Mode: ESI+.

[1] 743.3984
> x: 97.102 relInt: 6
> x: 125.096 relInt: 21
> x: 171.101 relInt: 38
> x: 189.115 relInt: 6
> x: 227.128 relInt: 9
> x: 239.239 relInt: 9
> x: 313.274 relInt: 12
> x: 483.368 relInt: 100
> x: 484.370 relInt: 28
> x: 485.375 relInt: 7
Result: Tentatively the lipid PI 25:1;O2 (C34H63O15P, [M+H]+). Elutes at 358 s.

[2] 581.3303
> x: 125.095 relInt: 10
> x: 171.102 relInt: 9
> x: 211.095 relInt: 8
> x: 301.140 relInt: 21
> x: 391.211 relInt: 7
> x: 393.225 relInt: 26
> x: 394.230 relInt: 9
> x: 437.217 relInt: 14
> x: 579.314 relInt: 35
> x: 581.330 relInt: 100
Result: The ion is C29H50NaO10+. Likely class: Glycerolipids. Elutes at 360 s.

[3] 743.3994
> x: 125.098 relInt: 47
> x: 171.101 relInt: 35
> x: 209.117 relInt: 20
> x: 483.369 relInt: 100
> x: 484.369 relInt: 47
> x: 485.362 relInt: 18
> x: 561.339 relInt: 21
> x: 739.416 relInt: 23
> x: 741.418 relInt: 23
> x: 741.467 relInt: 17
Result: Tentatively the lipid PI 25:1;O2 (C34H63O15P, [M+H]+). Elutes at 361 s.

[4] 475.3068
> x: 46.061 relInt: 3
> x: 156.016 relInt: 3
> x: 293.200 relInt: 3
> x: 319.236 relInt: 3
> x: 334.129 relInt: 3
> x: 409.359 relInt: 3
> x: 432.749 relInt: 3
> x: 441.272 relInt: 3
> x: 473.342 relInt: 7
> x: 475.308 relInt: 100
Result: Tentative composition C28H43O6+. A better scan would help confirm this. Elutes at 363 s.

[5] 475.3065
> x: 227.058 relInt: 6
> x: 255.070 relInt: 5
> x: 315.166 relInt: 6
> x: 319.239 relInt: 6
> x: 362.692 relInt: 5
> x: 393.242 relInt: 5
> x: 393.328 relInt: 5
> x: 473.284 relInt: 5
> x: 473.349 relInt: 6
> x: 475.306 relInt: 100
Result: Tentative composition C28H43O6+. A better scan would help confirm this. Elutes at 365 s.

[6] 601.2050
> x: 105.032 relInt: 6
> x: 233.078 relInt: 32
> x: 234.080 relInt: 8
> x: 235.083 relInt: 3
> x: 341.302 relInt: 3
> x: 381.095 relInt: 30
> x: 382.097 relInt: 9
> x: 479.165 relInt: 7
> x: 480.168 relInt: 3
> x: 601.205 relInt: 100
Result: Unknown. Elutes at 368 s.

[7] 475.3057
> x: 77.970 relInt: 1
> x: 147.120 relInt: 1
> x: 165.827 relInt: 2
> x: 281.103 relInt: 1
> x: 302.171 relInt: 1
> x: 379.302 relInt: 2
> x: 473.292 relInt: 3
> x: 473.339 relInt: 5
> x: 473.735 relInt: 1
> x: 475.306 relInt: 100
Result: Tentative composition C28H43O6+. A better scan would help confirm this. Elutes at 370 s.

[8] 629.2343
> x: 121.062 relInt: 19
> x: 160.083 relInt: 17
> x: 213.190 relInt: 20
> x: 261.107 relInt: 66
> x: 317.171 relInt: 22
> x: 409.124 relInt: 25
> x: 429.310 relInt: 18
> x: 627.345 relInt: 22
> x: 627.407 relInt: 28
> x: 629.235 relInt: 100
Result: No annotation. Elutes at 388 s.

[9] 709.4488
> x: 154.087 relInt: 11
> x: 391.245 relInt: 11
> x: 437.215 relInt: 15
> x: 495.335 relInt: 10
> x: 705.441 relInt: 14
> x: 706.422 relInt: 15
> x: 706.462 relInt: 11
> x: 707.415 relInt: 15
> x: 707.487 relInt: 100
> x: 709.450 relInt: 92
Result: Low-mass fragments fit 154.087 C8H12NO2+. Elutes at 389 s.

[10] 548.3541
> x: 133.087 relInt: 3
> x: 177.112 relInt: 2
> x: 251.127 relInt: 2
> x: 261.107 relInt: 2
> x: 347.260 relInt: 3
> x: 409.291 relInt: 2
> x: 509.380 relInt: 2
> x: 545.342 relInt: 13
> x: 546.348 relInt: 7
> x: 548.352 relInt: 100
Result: Low-mass fragments fit 133.087 C6H13O3+. Commonly read as 133.087 (polyethylene glycol unit), though other structures fit. Elutes at 393 s.

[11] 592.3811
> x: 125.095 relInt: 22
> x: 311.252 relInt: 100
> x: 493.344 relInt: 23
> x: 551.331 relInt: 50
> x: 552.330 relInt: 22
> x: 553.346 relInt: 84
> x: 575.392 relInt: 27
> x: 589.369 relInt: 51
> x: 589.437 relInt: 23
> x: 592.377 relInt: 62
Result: Unknown. Elutes at 393 s.

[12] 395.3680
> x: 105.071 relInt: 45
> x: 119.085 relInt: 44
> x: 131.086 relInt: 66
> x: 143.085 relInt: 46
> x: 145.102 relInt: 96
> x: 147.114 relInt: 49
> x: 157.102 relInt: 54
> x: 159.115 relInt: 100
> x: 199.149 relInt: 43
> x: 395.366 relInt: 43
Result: Likely formula C29H50O2 ([M+H-2H2O]+, ion C29H47+). A better scan would help confirm this. Elutes at 396 s.
Candidates, with the chance of each: 0.12 Ikshusterol, CCC(CCC(C)C1CCC2C3C(O)C=C4CC(O)CCC4(C)C3CCC12C)C(C)C as [M+H-2H2O]+; 0.10 CCC(C=CC(C)C1CCC2C3CC=C4C=CCCC4(C)C3CCC12C)C(C)C as [M+H]+; 0.04 CCC(C=CC(C)C1CCC2C3C=CC45CC4CCC5(C)C3CCC12C)C(C)C as [M+H]+; 0.74 not listed

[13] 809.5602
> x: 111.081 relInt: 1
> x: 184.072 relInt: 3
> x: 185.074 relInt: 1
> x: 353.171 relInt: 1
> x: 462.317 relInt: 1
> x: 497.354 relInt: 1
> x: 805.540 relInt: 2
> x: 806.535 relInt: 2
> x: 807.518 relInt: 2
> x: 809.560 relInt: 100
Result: Low-mass fragments fit 111.081 C7H11O+. Elutes at 402 s.

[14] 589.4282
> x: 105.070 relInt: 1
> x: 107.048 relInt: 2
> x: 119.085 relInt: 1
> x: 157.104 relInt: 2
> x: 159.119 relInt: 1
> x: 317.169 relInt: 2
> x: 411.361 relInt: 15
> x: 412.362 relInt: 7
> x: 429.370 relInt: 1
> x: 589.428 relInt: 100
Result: Low-mass fragments fit 119.085 C9H11+, 105.070 C8H9+. Elutes at 409 s.

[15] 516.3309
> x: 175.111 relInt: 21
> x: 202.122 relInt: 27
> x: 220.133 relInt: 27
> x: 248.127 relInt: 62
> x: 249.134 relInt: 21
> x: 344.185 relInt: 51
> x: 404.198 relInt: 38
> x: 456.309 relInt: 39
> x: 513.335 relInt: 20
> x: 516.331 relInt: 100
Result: Likely formula C28H47NO6 ([M+Na]+, ion C28H47NNaO6+). A better scan would help confirm this. Elutes at 428 s.

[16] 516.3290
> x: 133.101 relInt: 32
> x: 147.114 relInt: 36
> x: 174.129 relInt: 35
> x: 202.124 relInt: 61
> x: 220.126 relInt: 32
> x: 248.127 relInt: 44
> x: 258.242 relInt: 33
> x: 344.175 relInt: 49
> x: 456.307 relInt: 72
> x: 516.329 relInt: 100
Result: Tentative composition C28H47NNaO6+. Elutes at 430 s.

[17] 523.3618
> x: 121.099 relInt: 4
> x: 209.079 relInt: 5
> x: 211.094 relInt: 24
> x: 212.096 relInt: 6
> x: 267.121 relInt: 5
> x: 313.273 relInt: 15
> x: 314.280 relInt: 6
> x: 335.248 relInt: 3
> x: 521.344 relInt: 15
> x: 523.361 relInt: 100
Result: Tentative composition C28H52NaO7+. Elutes at 434 s.

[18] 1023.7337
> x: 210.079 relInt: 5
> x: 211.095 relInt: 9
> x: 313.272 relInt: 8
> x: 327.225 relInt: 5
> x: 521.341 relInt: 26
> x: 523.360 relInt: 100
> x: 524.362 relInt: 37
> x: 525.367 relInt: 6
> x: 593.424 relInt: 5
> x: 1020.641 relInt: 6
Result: Tentative composition C56H104NaO14+. Much of the strong signal is not assigned to this ion. Elutes at 435 s.

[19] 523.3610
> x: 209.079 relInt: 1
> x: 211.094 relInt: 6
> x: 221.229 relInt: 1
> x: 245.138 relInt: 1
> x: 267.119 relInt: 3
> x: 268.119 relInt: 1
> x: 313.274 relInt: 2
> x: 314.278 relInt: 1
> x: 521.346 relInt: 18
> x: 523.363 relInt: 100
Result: Tentative composition C28H52NaO7+. Elutes at 436 s.

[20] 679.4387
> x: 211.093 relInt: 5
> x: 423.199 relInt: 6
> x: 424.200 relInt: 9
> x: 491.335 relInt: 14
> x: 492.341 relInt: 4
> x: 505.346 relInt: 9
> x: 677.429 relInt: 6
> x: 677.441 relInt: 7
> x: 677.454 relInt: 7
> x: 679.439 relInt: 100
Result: No confident match or formula. Elutes at 451 s.

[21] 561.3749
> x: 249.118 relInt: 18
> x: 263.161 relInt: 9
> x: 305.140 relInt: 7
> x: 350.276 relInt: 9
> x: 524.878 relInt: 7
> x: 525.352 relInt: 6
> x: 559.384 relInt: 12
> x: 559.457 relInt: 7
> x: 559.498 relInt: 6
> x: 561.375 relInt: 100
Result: Losses from the precursor: 2 H2O to 525.352. Elutes at 455 s.

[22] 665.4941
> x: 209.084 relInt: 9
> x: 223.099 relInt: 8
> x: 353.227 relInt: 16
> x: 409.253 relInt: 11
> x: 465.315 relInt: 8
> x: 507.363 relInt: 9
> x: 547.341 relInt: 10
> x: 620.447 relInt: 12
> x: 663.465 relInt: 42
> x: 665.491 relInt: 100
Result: No confident match or formula. Elutes at 455 s.

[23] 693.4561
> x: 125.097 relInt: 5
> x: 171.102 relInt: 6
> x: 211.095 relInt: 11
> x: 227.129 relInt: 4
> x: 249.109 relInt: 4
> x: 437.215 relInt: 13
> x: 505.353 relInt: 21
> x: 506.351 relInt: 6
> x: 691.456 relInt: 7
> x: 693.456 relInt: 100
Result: Tentative composition C37H66NaO10+. Elutes at 457 s.

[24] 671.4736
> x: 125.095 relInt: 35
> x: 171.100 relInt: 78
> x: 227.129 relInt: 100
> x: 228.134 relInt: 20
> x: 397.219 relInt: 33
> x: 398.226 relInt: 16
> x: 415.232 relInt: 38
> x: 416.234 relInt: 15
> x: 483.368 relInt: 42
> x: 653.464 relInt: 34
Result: Tentative composition C37H67O10+. This ion alone may not settle the call. Elutes at 457 s.

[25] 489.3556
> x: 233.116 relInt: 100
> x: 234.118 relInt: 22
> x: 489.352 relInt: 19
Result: Tentative composition C30H49O5+. A better scan would help confirm this. Elutes at 468 s.

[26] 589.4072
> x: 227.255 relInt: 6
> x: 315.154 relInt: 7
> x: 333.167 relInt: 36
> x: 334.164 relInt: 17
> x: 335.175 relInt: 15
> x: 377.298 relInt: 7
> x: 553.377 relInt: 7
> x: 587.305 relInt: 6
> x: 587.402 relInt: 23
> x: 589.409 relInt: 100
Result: Tentative composition C35H57O7+. A better scan would help confirm this. Elutes at 470 s.

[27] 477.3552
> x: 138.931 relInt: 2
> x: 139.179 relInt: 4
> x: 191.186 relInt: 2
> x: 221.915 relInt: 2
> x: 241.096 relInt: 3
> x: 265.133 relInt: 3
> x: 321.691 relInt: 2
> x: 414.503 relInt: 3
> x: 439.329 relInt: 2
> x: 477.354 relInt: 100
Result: Tentative composition C29H49O5+. A better scan would help confirm this. Elutes at 471 s.

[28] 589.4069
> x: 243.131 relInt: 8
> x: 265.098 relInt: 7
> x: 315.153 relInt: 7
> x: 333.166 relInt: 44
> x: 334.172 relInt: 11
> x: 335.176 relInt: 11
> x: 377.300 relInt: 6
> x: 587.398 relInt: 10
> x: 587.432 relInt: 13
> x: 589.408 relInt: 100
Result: Tentative composition C35H57O7+. A better scan would help confirm this. Elutes at 472 s.

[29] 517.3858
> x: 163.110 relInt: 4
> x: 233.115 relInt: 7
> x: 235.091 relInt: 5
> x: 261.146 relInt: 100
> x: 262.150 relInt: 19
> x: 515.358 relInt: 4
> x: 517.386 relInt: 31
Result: Likely formula C30H54O5 ([M+Na]+, ion C30H54NaO5+). A better scan would help confirm this. Elutes at 474 s.

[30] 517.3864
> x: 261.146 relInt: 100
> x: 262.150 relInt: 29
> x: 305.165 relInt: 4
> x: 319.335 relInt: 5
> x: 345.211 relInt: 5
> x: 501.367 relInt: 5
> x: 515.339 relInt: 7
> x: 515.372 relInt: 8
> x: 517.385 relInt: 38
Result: Likely formula C30H54O5 ([M+Na]+, ion C30H54NaO5+). A better scan would help confirm this. Elutes at 478 s.

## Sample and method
Species named by the depositors: Homo sapiens
Mass spectrometer: maXis
Study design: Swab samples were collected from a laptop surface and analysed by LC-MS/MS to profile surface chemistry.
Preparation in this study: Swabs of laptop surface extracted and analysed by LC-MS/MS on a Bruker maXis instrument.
Run details: setting: laptop surface; material: laptop surface swab
Study: laptop v3
Accession: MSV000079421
